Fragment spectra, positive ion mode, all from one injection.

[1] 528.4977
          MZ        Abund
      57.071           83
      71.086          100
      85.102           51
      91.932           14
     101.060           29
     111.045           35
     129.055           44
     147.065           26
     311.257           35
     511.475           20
Ion C32H66NO4+, likely [M+NH4]+ of C32H62O4; structure open. RT = 292 s.
Possible structures for C32H62O4 [M+NH4]+ (probability): 0.16 bis(11-methyldodecyl) hexanedioate, CC(C)CCCCCCCCCCOC(=O)CCCCC(=O)OCCCCCCCCCCC(C)C; 0.12 ditridecyl hexanedioate, CCCCCCCCCCCCCOC(=O)CCCCC(=O)OCCCCCCCCCCCCC; 0.72 none of these
Fragment ions: 57.071: C4H9+; 71.086: C5H11+; 85.102: C6H13+; 101.060: C5H9O2+; 111.045: C6H7O2+; 129.055: C6H9O3+; 147.065: C6H11O4+; 511.475: C32H63O4+

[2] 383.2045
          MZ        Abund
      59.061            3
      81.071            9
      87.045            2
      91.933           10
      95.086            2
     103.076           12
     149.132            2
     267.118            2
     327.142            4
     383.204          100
[M+Na]+ of C18H32O7, probably Tributyl citrate, CCCCOC(=O)CC(O)(CC(=O)OCCCC)C(=O)OCCCC. Class: Carboxylic acids and derivatives. This ion alone may not settle the call. RT = 290 s.
Fragment ions: 81.071: C6H9+; 87.045: C4H7O2+; 95.086: C7H11+; 103.076: C5H11O2+; 327.142: C14H24NaO7+; 383.204: C18H32NaO7+ precursor

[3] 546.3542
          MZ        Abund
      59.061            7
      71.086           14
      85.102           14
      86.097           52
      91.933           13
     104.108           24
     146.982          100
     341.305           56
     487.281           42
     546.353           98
Ion C26H54NNaO7P+, likely [M+Na]+ of C26H54NO7P; structure open. Class: Glycerophospholipids. RT = 290 s.
Fragment ions: 71.086: C5H11+; 85.102: C6H13+; 86.097: C5H12N+; 104.108: C5H14NO+; 146.982: C2H5NaO4P+; 341.305: C21H41O3+; 487.281: C23H45NaO7P+; 546.353: C26H54NNaO7P+ precursor

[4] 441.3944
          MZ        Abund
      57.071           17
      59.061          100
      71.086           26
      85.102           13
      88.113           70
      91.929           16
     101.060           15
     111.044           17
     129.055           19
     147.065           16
Ion C27H53O4+, likely [M+H]+ of C27H52O4; structure open. Some main peaks are unassigned, so the spectrum may be mixed. RT = 294 s

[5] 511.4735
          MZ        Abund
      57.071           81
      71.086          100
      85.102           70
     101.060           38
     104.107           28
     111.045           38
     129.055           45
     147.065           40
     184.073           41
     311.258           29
By mass alone: 104.107 C5H14NO+, 85.102 C6H13+, 71.086 C5H11+, 57.071 C4H9+. Often a marker: 104.107 (choline); isomers are possible. RT = 285 s

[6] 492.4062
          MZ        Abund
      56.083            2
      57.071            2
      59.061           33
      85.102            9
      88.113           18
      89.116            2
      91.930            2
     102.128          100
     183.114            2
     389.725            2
Tentative composition C30H54NO4+. RT = 287 s.
Fragment ions: 85.102: C6H13+; 88.113: C5H14N+; 102.128: C6H16N+

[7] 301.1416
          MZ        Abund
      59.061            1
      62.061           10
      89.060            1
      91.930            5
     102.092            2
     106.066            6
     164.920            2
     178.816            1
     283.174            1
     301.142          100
By mass alone: 106.066 C7H8N+, 89.060 C4H9O2+, 62.061 C2H8NO+, 59.061 C2H7N2+. RT = 285 s

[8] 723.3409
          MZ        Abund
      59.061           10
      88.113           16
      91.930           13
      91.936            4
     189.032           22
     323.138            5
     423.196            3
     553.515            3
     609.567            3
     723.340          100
Tentative composition C35H58NaO10P2+. A better scan would help confirm this. RT = 285 s

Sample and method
Organism or sample type: Homo sapiens
MS platform: Q-Exactive
Preparation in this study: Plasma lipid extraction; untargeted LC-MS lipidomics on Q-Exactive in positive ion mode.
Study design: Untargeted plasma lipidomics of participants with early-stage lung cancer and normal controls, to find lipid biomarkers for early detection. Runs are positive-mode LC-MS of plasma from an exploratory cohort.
Method: positive mode LC-MS, Q-Exactive
Clinical group: early-stage lung cancer
Material: plasma
Study: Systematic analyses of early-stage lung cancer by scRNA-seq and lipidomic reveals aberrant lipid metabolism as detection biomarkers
